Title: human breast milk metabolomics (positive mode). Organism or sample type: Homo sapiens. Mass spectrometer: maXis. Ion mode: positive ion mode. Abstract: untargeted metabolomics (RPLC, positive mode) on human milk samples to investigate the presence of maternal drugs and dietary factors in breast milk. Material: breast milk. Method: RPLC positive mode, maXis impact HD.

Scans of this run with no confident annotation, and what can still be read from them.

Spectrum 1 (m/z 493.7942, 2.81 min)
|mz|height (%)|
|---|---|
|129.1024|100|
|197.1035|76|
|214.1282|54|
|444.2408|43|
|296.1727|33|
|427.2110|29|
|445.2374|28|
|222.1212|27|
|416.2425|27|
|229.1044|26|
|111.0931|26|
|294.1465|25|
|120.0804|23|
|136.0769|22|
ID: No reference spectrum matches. No formula scored well. Small ions: 111.0931 C6H11N2+.

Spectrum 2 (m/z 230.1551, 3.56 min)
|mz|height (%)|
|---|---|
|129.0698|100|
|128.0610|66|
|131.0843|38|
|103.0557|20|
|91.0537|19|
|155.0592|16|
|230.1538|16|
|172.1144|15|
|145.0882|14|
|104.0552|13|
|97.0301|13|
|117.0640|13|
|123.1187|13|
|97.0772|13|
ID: Best ion formula, uncertain: C15H20NO+. Confidence 0.80.
Peaks:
91.0537 C7H7+ loss of C8H13NO
103.0557 C8H7+ loss of C7H13NO
123.1187 C9H15+ loss of C6H5NO
129.0698 C10H9+ loss of C5H11NO
131.0843 C10H11+ loss of C5H9NO
230.1538 C15H20NO+ (precursor)

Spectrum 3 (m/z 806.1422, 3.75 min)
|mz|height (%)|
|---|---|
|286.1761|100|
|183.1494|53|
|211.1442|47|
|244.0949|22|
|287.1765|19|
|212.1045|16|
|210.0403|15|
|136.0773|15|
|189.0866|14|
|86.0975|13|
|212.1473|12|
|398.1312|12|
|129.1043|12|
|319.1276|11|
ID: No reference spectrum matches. No formula scored well. Small ions: 86.0975 C5H12N+.

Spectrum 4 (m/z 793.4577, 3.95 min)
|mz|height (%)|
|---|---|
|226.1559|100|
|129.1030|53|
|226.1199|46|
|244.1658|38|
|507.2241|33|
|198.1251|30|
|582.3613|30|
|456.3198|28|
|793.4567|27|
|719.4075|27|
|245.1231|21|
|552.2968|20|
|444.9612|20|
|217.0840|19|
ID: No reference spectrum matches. No formula scored well.

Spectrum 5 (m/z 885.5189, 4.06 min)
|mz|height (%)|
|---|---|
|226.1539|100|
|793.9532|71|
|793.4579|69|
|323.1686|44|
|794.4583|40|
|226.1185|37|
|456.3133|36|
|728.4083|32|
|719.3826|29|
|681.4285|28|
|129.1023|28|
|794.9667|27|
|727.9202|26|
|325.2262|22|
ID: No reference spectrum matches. No formula scored well. Mass differences fit C3H9NO2 to 794.4583.

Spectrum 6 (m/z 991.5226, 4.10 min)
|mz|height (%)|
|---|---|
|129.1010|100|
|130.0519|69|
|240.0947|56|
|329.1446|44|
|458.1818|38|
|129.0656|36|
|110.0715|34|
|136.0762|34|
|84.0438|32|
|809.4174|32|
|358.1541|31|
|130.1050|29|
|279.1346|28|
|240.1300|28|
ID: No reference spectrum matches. No formula scored well.

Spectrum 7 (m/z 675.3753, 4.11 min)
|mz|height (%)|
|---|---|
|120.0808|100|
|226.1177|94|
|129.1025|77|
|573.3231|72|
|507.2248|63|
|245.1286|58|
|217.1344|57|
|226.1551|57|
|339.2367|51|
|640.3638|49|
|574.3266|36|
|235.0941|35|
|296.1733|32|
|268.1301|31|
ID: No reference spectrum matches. No formula scored well.

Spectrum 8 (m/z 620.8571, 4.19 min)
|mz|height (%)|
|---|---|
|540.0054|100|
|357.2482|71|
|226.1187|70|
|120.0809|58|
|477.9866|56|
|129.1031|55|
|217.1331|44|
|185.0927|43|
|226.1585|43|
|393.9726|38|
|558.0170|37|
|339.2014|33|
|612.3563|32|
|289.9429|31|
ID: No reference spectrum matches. No formula scored well.

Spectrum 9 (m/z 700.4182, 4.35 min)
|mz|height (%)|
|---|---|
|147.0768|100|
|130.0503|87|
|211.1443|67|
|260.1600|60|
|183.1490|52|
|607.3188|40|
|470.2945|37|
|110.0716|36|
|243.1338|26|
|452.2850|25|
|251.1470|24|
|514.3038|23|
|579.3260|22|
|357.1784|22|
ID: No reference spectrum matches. No formula scored well. Small ions: 130.0503 C5H8NO3+.

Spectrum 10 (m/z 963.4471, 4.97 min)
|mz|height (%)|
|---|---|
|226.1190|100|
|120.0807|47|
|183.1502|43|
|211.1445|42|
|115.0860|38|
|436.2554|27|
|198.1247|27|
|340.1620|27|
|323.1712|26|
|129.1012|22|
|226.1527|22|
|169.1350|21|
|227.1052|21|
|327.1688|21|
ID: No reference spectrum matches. No formula scored well. Small ions: 115.0860 C5H11N2O+.

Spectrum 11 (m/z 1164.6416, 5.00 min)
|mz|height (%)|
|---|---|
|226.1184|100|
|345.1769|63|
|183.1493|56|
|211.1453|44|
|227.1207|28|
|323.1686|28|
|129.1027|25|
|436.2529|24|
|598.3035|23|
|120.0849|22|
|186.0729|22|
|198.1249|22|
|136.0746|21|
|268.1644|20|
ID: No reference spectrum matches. No formula scored well.

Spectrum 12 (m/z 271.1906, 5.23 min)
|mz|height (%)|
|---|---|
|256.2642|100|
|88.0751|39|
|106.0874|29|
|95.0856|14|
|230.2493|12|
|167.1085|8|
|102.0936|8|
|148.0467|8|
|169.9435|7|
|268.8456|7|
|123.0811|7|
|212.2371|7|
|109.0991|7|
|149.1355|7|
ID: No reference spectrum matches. No formula scored well. Small ions: 106.0874 C4H12NO2+.

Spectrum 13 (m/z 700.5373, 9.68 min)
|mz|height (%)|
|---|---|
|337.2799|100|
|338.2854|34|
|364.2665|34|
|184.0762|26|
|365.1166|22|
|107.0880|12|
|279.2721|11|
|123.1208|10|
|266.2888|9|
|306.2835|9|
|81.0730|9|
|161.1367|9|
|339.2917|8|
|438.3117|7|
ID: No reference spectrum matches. No formula scored well.

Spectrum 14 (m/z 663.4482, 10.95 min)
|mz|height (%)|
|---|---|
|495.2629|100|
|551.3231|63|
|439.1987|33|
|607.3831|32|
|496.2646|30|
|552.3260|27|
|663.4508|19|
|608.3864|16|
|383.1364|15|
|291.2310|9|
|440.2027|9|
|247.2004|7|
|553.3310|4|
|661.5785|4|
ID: Best ion formula, uncertain: C42H64O4P+. This scan alone may not settle the call.
